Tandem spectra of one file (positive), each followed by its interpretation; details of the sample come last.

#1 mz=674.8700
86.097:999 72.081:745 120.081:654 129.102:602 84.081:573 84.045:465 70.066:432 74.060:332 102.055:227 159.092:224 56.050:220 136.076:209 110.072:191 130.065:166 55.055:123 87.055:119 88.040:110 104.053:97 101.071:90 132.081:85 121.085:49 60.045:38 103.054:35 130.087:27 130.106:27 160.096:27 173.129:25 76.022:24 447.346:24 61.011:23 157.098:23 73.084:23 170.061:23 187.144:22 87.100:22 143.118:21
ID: By mass alone: 159.092 C10H11N2+, 136.076 C8H10NO+, 132.081 C9H10N+, 130.065 C9H8N+, 120.081 C8H10N+, 110.072 C5H8N3+, 102.055 C4H8NO2+, 101.071 C4H9N2O+, 88.040 C3H6NO2+, 87.055 C3H7N2O+, 86.097 C5H12N+, 84.081 C5H10N+, 84.045 C4H6NO+, 74.060 C3H8NO+, 72.081 C4H10N+, 70.066 C4H8N+, 56.050 C3H6N+, 55.055 C4H7+. Often a marker: 159.092 (tryptophan immonium), 136.076 (tyrosine immonium), 130.065 (indole methylene); isomers are possible. RT = 3.9 min

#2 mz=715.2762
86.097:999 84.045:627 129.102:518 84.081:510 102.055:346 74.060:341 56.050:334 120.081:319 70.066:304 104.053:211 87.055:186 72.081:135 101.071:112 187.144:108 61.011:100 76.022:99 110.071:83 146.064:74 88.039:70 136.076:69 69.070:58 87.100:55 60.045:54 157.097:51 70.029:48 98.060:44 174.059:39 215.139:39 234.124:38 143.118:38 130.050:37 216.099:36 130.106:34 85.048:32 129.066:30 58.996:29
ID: By mass alone: 157.097 C7H13N2O2+, 136.076 C8H10NO+, 120.081 C8H10N+, 110.071 C5H8N3+, 102.055 C4H8NO2+, 101.071 C4H9N2O+, 88.039 C3H6NO2+, 87.055 C3H7N2O+, 86.097 C5H12N+, 84.081 C5H10N+, 84.045 C4H6NO+, 74.060 C3H8NO+, 72.081 C4H10N+, 70.066 C4H8N+, 69.070 C5H9+, 60.045 C2H6NO+, 56.050 C3H6N+. Often a marker: 120.081 (phenylalanine immonium), 86.097 (leucine or isoleucine immonium), 84.081 (lysine or pipecolate immonium); isomers are possible. RT = 4.0 min

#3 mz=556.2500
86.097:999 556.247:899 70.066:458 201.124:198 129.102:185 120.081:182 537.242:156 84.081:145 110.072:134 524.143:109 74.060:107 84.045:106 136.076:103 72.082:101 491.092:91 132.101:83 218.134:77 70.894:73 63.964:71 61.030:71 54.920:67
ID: By mass alone: 136.076 C8H10NO+, 120.081 C8H10N+, 110.072 C5H8N3+, 86.097 C5H12N+, 84.081 C5H10N+, 84.045 C4H6NO+, 74.060 C3H8NO+, 72.082 C4H10N+, 70.066 C4H8N+. Often a marker: 120.081 (phenylalanine immonium), 86.097 (leucine or isoleucine immonium), 70.066 (proline immonium); isomers are possible. RT = 4.3 min

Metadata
Species: Mus musculus
Instrument: Q Exactive
Sample: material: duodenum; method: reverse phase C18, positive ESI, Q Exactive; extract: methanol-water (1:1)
Project: ABX 3D Mouse Plates 1-16
Keywords: 3DMouse
MassIVE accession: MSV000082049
